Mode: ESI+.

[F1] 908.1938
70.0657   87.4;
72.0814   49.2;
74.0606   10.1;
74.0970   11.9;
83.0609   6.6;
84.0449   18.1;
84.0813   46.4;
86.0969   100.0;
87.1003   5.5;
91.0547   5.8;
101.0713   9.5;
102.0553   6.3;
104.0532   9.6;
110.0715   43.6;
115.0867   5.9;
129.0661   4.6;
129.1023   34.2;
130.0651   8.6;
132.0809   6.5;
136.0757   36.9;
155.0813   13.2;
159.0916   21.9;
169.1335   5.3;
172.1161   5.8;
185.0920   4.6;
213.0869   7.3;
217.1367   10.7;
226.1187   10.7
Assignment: Low-mass fragments fit 115.0867 C5H11N2O+, 110.0715 C5H8N3+, 102.0553 C4H8NO2+, 101.0713 C4H9N2O+, 91.0547 C7H7+, 86.0969 C5H12N+, 84.0813 C5H10N+, 84.0449 C4H6NO+, 83.0609 C4H7N2+, 74.0970 C4H12N+, 74.0606 C3H8NO+, 72.0814 C4H10N+, 70.0657 C4H8N+. Commonly read as 110.0715 (histidine immonium), 86.0969 (leucine or isoleucine immonium), 84.0813 (lysine or pipecolate immonium), though other structures fit. Observed at 518 s.

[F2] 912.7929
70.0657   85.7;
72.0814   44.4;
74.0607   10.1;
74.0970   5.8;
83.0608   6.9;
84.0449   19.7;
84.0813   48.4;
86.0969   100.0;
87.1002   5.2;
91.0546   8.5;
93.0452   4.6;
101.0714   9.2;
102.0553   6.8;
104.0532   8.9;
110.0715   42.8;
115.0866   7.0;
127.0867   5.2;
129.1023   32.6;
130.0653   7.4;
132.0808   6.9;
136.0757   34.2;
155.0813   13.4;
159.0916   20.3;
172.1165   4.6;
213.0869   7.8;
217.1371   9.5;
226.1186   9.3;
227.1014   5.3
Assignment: Low-mass fragments fit 127.0867 C6H11N2O+, 115.0866 C5H11N2O+, 110.0715 C5H8N3+, 102.0553 C4H8NO2+, 101.0714 C4H9N2O+, 91.0546 C7H7+, 86.0969 C5H12N+, 84.0813 C5H10N+, 84.0449 C4H6NO+, 83.0608 C4H7N2+, 74.0970 C4H12N+, 74.0607 C3H8NO+, 72.0814 C4H10N+, 70.0657 C4H8N+. Commonly read as 110.0715 (histidine immonium), 86.0969 (leucine or isoleucine immonium), 84.0813 (lysine or pipecolate immonium), though other structures fit. Observed at 513 s.

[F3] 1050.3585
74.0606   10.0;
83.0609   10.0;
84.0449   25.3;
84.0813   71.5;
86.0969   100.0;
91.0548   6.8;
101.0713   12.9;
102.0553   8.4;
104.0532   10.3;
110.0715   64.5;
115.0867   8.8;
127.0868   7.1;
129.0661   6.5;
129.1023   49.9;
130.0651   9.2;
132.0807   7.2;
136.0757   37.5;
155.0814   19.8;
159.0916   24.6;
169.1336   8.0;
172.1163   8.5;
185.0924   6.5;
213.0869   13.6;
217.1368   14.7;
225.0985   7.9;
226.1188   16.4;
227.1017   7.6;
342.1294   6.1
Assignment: Low-mass fragments fit 169.1336 C9H17N2O+, 129.0661 C5H9N2O2+, 127.0868 C6H11N2O+, 115.0867 C5H11N2O+, 110.0715 C5H8N3+, 102.0553 C4H8NO2+, 101.0713 C4H9N2O+, 91.0548 C7H7+, 86.0969 C5H12N+, 84.0813 C5H10N+, 84.0449 C4H6NO+, 83.0609 C4H7N2+, 74.0606 C3H8NO+. Commonly read as 110.0715 (histidine immonium), 86.0969 (leucine or isoleucine immonium), 84.0813 (lysine or pipecolate immonium), though other structures fit. Observed at 546 s.

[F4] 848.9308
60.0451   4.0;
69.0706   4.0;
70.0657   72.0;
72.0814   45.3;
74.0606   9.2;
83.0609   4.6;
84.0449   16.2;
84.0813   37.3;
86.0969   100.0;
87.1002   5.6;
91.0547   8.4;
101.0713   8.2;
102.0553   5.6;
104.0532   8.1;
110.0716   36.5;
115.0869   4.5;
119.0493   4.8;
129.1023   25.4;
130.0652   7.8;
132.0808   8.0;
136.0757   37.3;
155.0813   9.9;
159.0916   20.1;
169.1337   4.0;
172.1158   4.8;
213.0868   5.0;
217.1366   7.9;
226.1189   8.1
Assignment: Low-mass fragments fit 110.0716 C5H8N3+, 102.0553 C4H8NO2+, 101.0713 C4H9N2O+, 91.0547 C7H7+, 86.0969 C5H12N+, 84.0813 C5H10N+, 84.0449 C4H6NO+, 74.0606 C3H8NO+, 72.0814 C4H10N+, 70.0657 C4H8N+. Commonly read as 110.0716 (histidine immonium), 86.0969 (leucine or isoleucine immonium), 84.0813 (lysine or pipecolate immonium), though other structures fit. Observed at 547 s.

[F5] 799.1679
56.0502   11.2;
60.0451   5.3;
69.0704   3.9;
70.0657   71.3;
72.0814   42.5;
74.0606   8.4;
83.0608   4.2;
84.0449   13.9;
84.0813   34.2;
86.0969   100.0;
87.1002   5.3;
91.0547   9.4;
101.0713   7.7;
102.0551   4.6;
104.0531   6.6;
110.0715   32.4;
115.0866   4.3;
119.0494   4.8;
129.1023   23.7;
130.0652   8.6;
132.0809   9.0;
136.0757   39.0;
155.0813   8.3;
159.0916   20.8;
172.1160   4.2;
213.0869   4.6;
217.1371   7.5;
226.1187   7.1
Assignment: Low-mass fragments fit 110.0715 C5H8N3+, 101.0713 C4H9N2O+, 91.0547 C7H7+, 86.0969 C5H12N+, 84.0813 C5H10N+, 84.0449 C4H6NO+, 74.0606 C3H8NO+, 72.0814 C4H10N+, 70.0657 C4H8N+, 60.0451 C2H6NO+, 56.0502 C3H6N+. Commonly read as 110.0715 (histidine immonium), 86.0969 (leucine or isoleucine immonium), 84.0813 (lysine or pipecolate immonium), though other structures fit. Observed at 511 s.

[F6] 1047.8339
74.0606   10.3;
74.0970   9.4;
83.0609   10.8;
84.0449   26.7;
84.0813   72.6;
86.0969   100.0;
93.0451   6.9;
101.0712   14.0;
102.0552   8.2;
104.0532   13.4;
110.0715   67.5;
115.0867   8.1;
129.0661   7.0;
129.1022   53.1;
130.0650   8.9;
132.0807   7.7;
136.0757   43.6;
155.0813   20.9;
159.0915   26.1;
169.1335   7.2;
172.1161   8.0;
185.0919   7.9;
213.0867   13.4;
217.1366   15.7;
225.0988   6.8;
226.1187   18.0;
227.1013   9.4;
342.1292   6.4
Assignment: Low-mass fragments fit 169.1335 C9H17N2O+, 129.0661 C5H9N2O2+, 115.0867 C5H11N2O+, 110.0715 C5H8N3+, 102.0552 C4H8NO2+, 101.0712 C4H9N2O+, 93.0451 C5H5N2+, 86.0969 C5H12N+, 84.0813 C5H10N+, 84.0449 C4H6NO+, 83.0609 C4H7N2+, 74.0970 C4H12N+, 74.0606 C3H8NO+. Commonly read as 110.0715 (histidine immonium), 86.0969 (leucine or isoleucine immonium), 84.0813 (lysine or pipecolate immonium), though other structures fit. Observed at 510 s.

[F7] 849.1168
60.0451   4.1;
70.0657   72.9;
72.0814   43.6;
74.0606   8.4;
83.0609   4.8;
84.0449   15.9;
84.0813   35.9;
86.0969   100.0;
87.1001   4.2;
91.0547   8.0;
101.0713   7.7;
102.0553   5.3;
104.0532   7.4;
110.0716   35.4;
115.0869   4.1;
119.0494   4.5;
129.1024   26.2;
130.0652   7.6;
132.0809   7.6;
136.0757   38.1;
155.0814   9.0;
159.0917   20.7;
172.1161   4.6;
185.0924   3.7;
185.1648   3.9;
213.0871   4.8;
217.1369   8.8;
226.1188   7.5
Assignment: Low-mass fragments fit 110.0716 C5H8N3+, 102.0553 C4H8NO2+, 101.0713 C4H9N2O+, 91.0547 C7H7+, 86.0969 C5H12N+, 84.0813 C5H10N+, 84.0449 C4H6NO+, 74.0606 C3H8NO+, 72.0814 C4H10N+, 70.0657 C4H8N+. Commonly read as 110.0716 (histidine immonium), 86.0969 (leucine or isoleucine immonium), 84.0813 (lysine or pipecolate immonium), though other structures fit. Observed at 533 s.

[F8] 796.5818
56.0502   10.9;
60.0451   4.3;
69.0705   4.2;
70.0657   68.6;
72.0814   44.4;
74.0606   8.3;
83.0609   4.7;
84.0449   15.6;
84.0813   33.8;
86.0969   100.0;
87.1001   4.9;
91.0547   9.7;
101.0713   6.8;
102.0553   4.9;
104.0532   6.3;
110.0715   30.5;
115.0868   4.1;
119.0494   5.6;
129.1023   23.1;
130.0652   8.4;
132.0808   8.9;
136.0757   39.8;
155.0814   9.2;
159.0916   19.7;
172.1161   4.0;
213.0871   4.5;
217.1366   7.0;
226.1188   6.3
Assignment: Low-mass fragments fit 110.0715 C5H8N3+, 101.0713 C4H9N2O+, 91.0547 C7H7+, 86.0969 C5H12N+, 84.0813 C5H10N+, 84.0449 C4H6NO+, 74.0606 C3H8NO+, 72.0814 C4H10N+, 70.0657 C4H8N+, 56.0502 C3H6N+. Commonly read as 110.0715 (histidine immonium), 86.0969 (leucine or isoleucine immonium), 84.0813 (lysine or pipecolate immonium), though other structures fit. Observed at 518 s.

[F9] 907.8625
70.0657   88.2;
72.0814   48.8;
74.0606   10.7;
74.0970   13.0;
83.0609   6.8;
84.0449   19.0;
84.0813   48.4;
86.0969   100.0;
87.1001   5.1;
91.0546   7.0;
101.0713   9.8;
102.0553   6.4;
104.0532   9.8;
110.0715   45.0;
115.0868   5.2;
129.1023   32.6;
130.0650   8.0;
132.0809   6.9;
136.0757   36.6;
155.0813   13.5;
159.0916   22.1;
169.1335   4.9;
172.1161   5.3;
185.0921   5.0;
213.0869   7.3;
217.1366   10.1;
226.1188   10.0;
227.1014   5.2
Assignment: Low-mass fragments fit 115.0868 C5H11N2O+, 110.0715 C5H8N3+, 102.0553 C4H8NO2+, 101.0713 C4H9N2O+, 91.0546 C7H7+, 86.0969 C5H12N+, 84.0813 C5H10N+, 84.0449 C4H6NO+, 83.0609 C4H7N2+, 74.0970 C4H12N+, 74.0606 C3H8NO+, 72.0814 C4H10N+, 70.0657 C4H8N+. Commonly read as 110.0715 (histidine immonium), 86.0969 (leucine or isoleucine immonium), 84.0813 (lysine or pipecolate immonium), though other structures fit. Observed at 544 s.

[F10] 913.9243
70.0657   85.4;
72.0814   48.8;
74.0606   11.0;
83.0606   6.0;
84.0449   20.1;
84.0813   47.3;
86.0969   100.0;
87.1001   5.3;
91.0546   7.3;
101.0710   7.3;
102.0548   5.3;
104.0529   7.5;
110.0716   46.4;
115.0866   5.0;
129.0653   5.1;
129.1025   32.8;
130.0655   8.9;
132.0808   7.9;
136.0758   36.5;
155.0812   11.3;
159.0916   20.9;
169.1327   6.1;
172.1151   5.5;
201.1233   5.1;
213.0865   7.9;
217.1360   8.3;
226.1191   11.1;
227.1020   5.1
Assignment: Low-mass fragments fit 110.0716 C5H8N3+, 102.0548 C4H8NO2+, 101.0710 C4H9N2O+, 91.0546 C7H7+, 86.0969 C5H12N+, 84.0813 C5H10N+, 84.0449 C4H6NO+, 83.0606 C4H7N2+, 74.0606 C3H8NO+, 72.0814 C4H10N+, 70.0657 C4H8N+. Commonly read as 110.0716 (histidine immonium), 86.0969 (leucine or isoleucine immonium), 84.0813 (lysine or pipecolate immonium), though other structures fit. Observed at 512 s.

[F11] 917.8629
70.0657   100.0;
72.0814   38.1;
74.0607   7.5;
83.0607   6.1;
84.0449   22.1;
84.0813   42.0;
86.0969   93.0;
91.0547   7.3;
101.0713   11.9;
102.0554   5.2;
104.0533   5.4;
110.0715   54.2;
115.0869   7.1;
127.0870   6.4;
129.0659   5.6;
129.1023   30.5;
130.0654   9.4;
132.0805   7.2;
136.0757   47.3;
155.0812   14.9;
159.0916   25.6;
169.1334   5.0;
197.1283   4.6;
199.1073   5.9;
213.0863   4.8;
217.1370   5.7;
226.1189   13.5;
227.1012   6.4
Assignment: Low-mass fragments fit 129.0659 C5H9N2O2+, 127.0870 C6H11N2O+, 115.0869 C5H11N2O+, 110.0715 C5H8N3+, 102.0554 C4H8NO2+, 101.0713 C4H9N2O+, 91.0547 C7H7+, 86.0969 C5H12N+, 84.0813 C5H10N+, 84.0449 C4H6NO+, 83.0607 C4H7N2+, 74.0607 C3H8NO+, 72.0814 C4H10N+, 70.0657 C4H8N+. Commonly read as 110.0715 (histidine immonium), 86.0969 (leucine or isoleucine immonium), 84.0813 (lysine or pipecolate immonium), though other structures fit. Observed at 549 s.

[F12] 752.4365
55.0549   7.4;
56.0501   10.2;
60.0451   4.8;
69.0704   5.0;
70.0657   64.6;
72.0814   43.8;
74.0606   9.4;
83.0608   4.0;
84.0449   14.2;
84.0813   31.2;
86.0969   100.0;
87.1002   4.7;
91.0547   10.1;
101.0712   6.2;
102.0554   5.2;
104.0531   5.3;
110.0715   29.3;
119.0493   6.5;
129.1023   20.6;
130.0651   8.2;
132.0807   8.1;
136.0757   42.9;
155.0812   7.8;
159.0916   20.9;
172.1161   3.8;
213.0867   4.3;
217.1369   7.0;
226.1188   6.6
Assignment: Low-mass fragments fit 110.0715 C5H8N3+, 102.0554 C4H8NO2+, 101.0712 C4H9N2O+, 91.0547 C7H7+, 86.0969 C5H12N+, 84.0813 C5H10N+, 84.0449 C4H6NO+, 74.0606 C3H8NO+, 72.0814 C4H10N+, 70.0657 C4H8N+, 69.0704 C5H9+, 56.0501 C3H6N+, 55.0549 C4H7+. Commonly read as 110.0715 (histidine immonium), 86.0969 (leucine or isoleucine immonium), 84.0813 (lysine or pipecolate immonium), though other structures fit. Observed at 547 s.

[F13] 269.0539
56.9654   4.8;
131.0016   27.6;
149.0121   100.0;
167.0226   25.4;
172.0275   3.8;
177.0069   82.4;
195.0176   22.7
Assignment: Reads as metal adduct ion. Observed at 531 s.

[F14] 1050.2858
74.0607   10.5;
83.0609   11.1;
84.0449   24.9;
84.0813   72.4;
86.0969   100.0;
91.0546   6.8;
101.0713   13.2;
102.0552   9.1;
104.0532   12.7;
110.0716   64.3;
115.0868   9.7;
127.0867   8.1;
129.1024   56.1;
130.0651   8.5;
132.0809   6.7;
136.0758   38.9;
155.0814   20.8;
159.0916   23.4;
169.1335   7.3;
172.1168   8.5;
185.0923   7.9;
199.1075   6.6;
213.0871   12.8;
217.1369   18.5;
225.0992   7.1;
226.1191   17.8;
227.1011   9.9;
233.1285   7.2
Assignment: Low-mass fragments fit 127.0867 C6H11N2O+, 115.0868 C5H11N2O+, 110.0716 C5H8N3+, 102.0552 C4H8NO2+, 101.0713 C4H9N2O+, 91.0546 C7H7+, 86.0969 C5H12N+, 84.0813 C5H10N+, 84.0449 C4H6NO+, 83.0609 C4H7N2+, 74.0607 C3H8NO+. Commonly read as 110.0716 (histidine immonium), 86.0969 (leucine or isoleucine immonium), 84.0813 (lysine or pipecolate immonium), though other structures fit. Observed at 524 s.

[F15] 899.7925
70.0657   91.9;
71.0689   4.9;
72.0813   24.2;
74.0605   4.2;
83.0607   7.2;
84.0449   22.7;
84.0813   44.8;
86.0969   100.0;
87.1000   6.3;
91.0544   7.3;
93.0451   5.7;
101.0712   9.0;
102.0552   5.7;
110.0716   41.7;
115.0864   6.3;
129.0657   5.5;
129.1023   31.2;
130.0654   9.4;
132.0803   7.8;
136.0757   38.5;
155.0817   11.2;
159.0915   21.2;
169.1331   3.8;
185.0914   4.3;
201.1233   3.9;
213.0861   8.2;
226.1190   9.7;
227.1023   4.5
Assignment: Low-mass fragments fit 129.0657 C5H9N2O2+, 115.0864 C5H11N2O+, 110.0716 C5H8N3+, 102.0552 C4H8NO2+, 101.0712 C4H9N2O+, 93.0451 C5H5N2+, 91.0544 C7H7+, 86.0969 C5H12N+, 84.0813 C5H10N+, 84.0449 C4H6NO+, 83.0607 C4H7N2+, 72.0813 C4H10N+, 70.0657 C4H8N+. Commonly read as 110.0716 (histidine immonium), 86.0969 (leucine or isoleucine immonium), 84.0813 (lysine or pipecolate immonium), though other structures fit. Observed at 529 s.

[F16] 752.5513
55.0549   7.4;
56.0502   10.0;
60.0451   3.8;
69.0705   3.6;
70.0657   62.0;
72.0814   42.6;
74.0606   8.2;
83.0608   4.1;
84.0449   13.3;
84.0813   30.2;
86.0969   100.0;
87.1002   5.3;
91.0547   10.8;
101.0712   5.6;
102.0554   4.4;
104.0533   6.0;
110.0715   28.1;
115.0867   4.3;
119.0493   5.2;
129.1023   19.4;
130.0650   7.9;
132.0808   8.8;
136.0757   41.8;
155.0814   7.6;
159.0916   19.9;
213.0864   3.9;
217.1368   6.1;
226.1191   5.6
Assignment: Low-mass fragments fit 110.0715 C5H8N3+, 101.0712 C4H9N2O+, 91.0547 C7H7+, 86.0969 C5H12N+, 84.0813 C5H10N+, 84.0449 C4H6NO+, 74.0606 C3H8NO+, 72.0814 C4H10N+, 70.0657 C4H8N+, 56.0502 C3H6N+, 55.0549 C4H7+. Commonly read as 110.0715 (histidine immonium), 86.0969 (leucine or isoleucine immonium), 84.0813 (lysine or pipecolate immonium), though other structures fit. Observed at 539 s.

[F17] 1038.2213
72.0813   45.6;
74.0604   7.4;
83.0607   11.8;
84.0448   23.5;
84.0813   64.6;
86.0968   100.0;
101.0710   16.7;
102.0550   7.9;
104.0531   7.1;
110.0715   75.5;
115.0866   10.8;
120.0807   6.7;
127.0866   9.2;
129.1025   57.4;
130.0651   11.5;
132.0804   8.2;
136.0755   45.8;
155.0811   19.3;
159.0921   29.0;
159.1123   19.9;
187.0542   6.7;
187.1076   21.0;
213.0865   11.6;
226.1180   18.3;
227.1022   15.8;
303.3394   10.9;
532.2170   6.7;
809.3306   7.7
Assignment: Low-mass fragments fit 127.0866 C6H11N2O+, 120.0807 C8H10N+, 115.0866 C5H11N2O+, 110.0715 C5H8N3+, 102.0550 C4H8NO2+, 101.0710 C4H9N2O+, 86.0968 C5H12N+, 84.0813 C5H10N+, 84.0448 C4H6NO+, 83.0607 C4H7N2+, 74.0604 C3H8NO+, 72.0813 C4H10N+. Commonly read as 110.0715 (histidine immonium), 86.0968 (leucine or isoleucine immonium), 84.0813 (lysine or pipecolate immonium), though other structures fit. Observed at 527 s.

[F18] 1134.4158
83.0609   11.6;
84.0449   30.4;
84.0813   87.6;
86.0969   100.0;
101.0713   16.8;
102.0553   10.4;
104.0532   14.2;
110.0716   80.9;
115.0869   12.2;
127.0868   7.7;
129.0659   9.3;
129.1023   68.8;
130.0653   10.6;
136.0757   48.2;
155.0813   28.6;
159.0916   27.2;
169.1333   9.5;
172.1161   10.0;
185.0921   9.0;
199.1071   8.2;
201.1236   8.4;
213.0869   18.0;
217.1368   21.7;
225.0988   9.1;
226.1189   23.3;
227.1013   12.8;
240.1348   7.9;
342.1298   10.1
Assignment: Low-mass fragments fit 129.0659 C5H9N2O2+, 127.0868 C6H11N2O+, 115.0869 C5H11N2O+, 110.0716 C5H8N3+, 102.0553 C4H8NO2+, 101.0713 C4H9N2O+, 86.0969 C5H12N+, 84.0813 C5H10N+, 84.0449 C4H6NO+, 83.0609 C4H7N2+. Commonly read as 110.0716 (histidine immonium), 86.0969 (leucine or isoleucine immonium), 84.0813 (lysine or pipecolate immonium), though other structures fit. Observed at 520 s.

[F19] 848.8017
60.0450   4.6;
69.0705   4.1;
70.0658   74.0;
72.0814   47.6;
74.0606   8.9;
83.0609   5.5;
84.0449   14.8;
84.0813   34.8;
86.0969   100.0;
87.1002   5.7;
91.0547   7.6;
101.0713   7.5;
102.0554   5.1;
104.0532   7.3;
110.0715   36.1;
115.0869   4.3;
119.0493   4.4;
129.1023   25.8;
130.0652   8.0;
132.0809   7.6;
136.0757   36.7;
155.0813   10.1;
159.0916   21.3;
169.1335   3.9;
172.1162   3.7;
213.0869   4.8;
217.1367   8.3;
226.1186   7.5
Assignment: Low-mass fragments fit 110.0715 C5H8N3+, 102.0554 C4H8NO2+, 101.0713 C4H9N2O+, 91.0547 C7H7+, 86.0969 C5H12N+, 84.0813 C5H10N+, 84.0449 C4H6NO+, 83.0609 C4H7N2+, 74.0606 C3H8NO+, 72.0814 C4H10N+, 70.0658 C4H8N+. Commonly read as 110.0715 (histidine immonium), 86.0969 (leucine or isoleucine immonium), 84.0813 (lysine or pipecolate immonium), though other structures fit. Observed at 522 s.

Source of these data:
Instrument: Q Exactive HF
Sample metadata: run type: blank
Dataset: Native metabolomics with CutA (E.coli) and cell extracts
Tags: Native metabolomics, CutA
